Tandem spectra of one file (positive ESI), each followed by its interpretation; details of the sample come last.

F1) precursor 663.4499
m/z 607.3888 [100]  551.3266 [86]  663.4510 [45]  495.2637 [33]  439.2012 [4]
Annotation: Peaks explained: 607.3888 C38H56O4P+, 551.3266 C34H48O4P+, 495.2637 C30H40O4P+. [M+H]+ of C42H63O4P, probably Tris(2,4-di-tert-butylphenyl)phosphate, CC(C)(C)c1ccc(OP(=O)(Oc2ccc(C(C)(C)C)cc2C(C)(C)C)Oc2ccc(C(C)(C)C)cc2C(C)(C)C)c(C(C)(C)C)c1. Likely class: Organic phosphoric acids and derivatives. Observed at 3684 s.
Structure candidates for C42H63O4P [M+H]+, most likely first: Tris(2,4-di-tert-butylphenyl)phosphate, CC(C)(C)c1ccc(OP(=O)(Oc2ccc(C(C)(C)C)cc2C(C)(C)C)Oc2ccc(C(C)(C)C)cc2C(C)(C)C)c(C(C)(C)C)c1 0.78; not listed 0.22

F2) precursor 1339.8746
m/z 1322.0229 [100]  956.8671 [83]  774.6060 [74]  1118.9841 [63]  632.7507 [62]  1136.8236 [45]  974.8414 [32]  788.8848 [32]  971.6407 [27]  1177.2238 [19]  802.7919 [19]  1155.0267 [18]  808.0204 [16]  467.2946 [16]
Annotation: Ion formula probably C68H127N2O23+. This ion alone may not settle the call. Some main peaks are unassigned, so the spectrum may be mixed. Observed at 3686 s.

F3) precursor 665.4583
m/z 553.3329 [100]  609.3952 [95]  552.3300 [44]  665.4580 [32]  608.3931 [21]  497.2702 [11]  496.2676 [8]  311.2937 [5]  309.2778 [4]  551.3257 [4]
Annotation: Ion formula probably C42H64O4P+. The selected precursor is its M+2 isotope peak. Observed at 3686 s.

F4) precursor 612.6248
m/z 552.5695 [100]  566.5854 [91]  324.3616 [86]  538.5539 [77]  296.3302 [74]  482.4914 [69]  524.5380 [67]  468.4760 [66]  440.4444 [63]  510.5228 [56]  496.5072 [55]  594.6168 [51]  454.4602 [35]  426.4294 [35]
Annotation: Formula candidates: C39H82NO3+ (100% of fragment height). The first would be C39H81NO3 as [M+H]+. If C39H82NO3+: peaks explained: 566.5854 C37H76NO2+, 552.5695 C36H74NO2+, 538.5539 C35H72NO2+, 324.3616 C22H46N+. Mass differences fit H2O to 594.6168, C2H6O to 566.5854. Observed at 3690 s.

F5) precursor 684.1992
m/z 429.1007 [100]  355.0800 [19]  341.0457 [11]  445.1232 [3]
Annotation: Likely siloxane background ion. A better scan would help confirm this. Observed at 3720 s.

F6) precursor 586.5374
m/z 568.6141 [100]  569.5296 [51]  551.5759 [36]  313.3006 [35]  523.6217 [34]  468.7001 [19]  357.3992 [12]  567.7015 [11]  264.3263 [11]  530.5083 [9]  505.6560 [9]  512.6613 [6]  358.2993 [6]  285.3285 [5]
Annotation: Ion formula probably C35H72NO5+. A better scan would help confirm this. Some main peaks are unassigned, so the spectrum may be mixed. Observed at 3725 s.

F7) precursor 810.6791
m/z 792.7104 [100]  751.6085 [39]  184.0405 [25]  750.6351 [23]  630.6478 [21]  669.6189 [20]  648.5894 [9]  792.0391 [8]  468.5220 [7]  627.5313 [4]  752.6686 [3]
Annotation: Ion formula probably C48H92NO8+. A better scan would help confirm this. Observed at 3731 s.

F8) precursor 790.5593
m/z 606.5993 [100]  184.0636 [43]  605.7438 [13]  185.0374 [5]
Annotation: Ion formula probably C42H81NO10P+. A better scan would help confirm this. Observed at 3740 s.

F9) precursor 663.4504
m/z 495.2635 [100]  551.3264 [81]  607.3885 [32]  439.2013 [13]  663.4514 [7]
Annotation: Fragment formulas: 607.3885 C38H56O4P+, 551.3264 C34H48O4P+, 495.2635 C30H40O4P+. Likely Tris(2,4-di-tert-butylphenyl)phosphate, CC(C)(C)c1ccc(OP(=O)(Oc2ccc(C(C)(C)C)cc2C(C)(C)C)Oc2ccc(C(C)(C)C)cc2C(C)(C)C)c(C(C)(C)C)c1 or a close isomer (C42H63O4P, [M+H]+). Likely class: Organic phosphoric acids and derivatives. Observed at 3747 s.
Structure candidates for C42H63O4P [M+H]+, most likely first: Tris(2,4-di-tert-butylphenyl)phosphate, CC(C)(C)c1ccc(OP(=O)(Oc2ccc(C(C)(C)C)cc2C(C)(C)C)Oc2ccc(C(C)(C)C)cc2C(C)(C)C)c(C(C)(C)C)c1 0.40; tris(3,5-ditert-butylphenyl) phosphate, CC(C)(C)c1cc(OP(=O)(Oc2cc(C(C)(C)C)cc(C(C)(C)C)c2)Oc2cc(C(C)(C)C)cc(C(C)(C)C)c2)cc(C(C)(C)C)c1 0.04; not listed 0.56

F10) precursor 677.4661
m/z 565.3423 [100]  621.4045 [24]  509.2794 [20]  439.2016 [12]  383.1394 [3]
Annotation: Peaks explained: 621.4045 C39H58O4P+, 565.3423 C35H50O4P+. Ion formula probably C43H66O4P+. Observed at 3748 s.

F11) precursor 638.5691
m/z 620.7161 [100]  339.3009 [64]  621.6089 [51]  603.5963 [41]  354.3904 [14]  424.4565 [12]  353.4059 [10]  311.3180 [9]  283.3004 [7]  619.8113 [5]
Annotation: Ion formula probably C39H76NO5+. A better scan would help confirm this. Some main peaks are unassigned, so the spectrum may be mixed. Observed at 3751 s.

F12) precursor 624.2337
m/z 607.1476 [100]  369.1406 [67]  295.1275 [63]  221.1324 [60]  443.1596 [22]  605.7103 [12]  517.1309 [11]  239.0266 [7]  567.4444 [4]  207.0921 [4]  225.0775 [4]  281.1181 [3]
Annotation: Likely siloxane background ion. A better scan would help confirm this. Observed at 3752 s.

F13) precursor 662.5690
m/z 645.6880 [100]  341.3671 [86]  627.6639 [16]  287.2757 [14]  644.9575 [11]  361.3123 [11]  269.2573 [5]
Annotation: Ion formula probably C41H76NO5+. A better scan would help confirm this. Some main peaks are unassigned, so the spectrum may be mixed. Observed at 3754 s.

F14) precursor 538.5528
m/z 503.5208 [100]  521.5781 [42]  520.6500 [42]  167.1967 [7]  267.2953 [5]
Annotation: Ion formula probably C35H72NO2+. Observed at 3778 s.

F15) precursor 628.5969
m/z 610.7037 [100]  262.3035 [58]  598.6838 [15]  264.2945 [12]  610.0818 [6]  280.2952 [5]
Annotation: Composition C42H78NO2+; not identified further. A better scan would help confirm this. Some main peaks are unassigned, so the spectrum may be mixed. Observed at 3782 s.

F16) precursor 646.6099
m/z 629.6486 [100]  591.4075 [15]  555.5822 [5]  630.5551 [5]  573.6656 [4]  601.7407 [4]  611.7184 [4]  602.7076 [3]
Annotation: Likely inorganic or metal-containing ion. Observed at 3788 s.

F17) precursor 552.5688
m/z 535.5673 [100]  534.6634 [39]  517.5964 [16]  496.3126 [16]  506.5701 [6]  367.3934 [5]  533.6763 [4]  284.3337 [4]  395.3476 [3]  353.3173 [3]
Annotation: Ion formula probably C36H74NO2+. Observed at 3796 s.

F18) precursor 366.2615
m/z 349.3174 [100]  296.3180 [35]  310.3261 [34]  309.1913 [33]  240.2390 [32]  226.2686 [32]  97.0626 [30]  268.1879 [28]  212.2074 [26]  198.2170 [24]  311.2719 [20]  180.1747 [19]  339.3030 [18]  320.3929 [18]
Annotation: Ion formula probably C21H36NO4+. Observed at 3799 s.

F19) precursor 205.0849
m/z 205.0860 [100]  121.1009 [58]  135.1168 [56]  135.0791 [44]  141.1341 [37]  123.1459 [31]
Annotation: Assigned ions: 135.0791 C9H11O+, 121.1009 C9H13+. Ion formula probably C12H13O3+. Observed at 3805 s.

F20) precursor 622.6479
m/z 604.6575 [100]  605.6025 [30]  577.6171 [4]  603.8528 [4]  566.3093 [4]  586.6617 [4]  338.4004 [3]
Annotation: Likely inorganic or metal-containing ion. A better scan would help confirm this. Observed at 3808 s.

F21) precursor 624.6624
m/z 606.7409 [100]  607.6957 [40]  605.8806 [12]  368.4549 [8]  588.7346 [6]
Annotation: Composition C41H86NO2+; not identified further. A better scan would help confirm this. Observed at 3813 s.

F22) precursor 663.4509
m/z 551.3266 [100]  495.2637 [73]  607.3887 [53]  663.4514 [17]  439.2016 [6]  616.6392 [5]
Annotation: Peaks explained: 607.3887 C38H56O4P+, 551.3266 C34H48O4P+, 495.2637 C30H40O4P+. Likely Tris(2,4-di-tert-butylphenyl)phosphate, CC(C)(C)c1ccc(OP(=O)(Oc2ccc(C(C)(C)C)cc2C(C)(C)C)Oc2ccc(C(C)(C)C)cc2C(C)(C)C)c(C(C)(C)C)c1 or a close isomer (C42H63O4P, [M+H]+). Likely class: Organic phosphoric acids and derivatives. Observed at 3818 s.
Structure candidates for C42H63O4P [M+H]+, most likely first: Tris(2,4-di-tert-butylphenyl)phosphate, CC(C)(C)c1ccc(OP(=O)(Oc2ccc(C(C)(C)C)cc2C(C)(C)C)Oc2ccc(C(C)(C)C)cc2C(C)(C)C)c(C(C)(C)C)c1 0.40; tris(3,5-ditert-butylphenyl) phosphate, CC(C)(C)c1cc(OP(=O)(Oc2cc(C(C)(C)C)cc(C(C)(C)C)c2)Oc2cc(C(C)(C)C)cc(C(C)(C)C)c2)cc(C(C)(C)C)c1 0.04; not listed 0.56

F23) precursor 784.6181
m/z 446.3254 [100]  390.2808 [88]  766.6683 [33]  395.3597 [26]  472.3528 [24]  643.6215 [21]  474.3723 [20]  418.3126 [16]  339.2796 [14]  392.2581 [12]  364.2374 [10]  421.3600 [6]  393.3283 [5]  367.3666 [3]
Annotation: Ion formula probably C45H87NO7P+. Observed at 3831 s.

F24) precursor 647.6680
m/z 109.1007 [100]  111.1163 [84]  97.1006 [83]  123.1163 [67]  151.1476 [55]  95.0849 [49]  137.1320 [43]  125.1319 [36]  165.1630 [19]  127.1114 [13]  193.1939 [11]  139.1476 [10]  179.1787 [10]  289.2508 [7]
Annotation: Formula candidates: C44H87O2+ (95% of fragment height). The first would be C44H86O2 as [M+H]+. If C44H87O2+: assigned ions: 111.1163 C8H15+, 109.1007 C8H13+. Observed at 3849 s.

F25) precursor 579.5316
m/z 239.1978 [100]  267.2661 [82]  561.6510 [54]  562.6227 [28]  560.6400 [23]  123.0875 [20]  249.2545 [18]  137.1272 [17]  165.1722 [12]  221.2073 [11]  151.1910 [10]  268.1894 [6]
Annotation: Composition C37H71O4+; not identified further. A better scan would help confirm this. Observed at 3859 s.

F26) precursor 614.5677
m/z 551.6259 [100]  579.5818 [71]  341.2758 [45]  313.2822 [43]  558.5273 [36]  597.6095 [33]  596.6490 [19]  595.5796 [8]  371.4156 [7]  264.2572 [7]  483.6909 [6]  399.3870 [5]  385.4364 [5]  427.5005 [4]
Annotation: Ion formula probably C37H76NO5+. A better scan would help confirm this. Some main peaks are unassigned, so the spectrum may be mixed. Observed at 3860 s.

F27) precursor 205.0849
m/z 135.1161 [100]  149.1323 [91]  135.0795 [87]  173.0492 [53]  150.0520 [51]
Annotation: Ion formula probably C12H13O3+. A better scan would help confirm this. Observed at 3871 s.

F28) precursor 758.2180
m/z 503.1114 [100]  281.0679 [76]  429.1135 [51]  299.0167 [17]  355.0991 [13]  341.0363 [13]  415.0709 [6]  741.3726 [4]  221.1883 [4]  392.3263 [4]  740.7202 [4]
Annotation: Likely siloxane background ion. A better scan would help confirm this. Observed at 3874 s.

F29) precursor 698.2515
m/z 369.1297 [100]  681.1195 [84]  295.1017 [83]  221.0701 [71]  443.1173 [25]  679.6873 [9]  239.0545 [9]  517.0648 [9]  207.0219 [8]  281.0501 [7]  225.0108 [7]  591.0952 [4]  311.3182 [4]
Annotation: Likely siloxane background ion. A better scan would help confirm this. Observed at 3878 s.

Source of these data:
Organism: Homo sapiens
MS platform: LTQ Orbitrap Velos
Preparation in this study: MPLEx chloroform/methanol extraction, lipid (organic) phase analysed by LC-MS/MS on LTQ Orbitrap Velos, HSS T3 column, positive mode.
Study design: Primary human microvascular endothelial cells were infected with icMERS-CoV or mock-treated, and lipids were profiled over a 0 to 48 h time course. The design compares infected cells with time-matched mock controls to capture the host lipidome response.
Sample metadata: treatment: mock infection; extract: MPLEx chloroform phase (lipids); method: lipidomics, positive mode, HSS T3 column, LTQ Orbitrap Velos; time: 48 h; material: primary human microvascular endothelial cells
Study: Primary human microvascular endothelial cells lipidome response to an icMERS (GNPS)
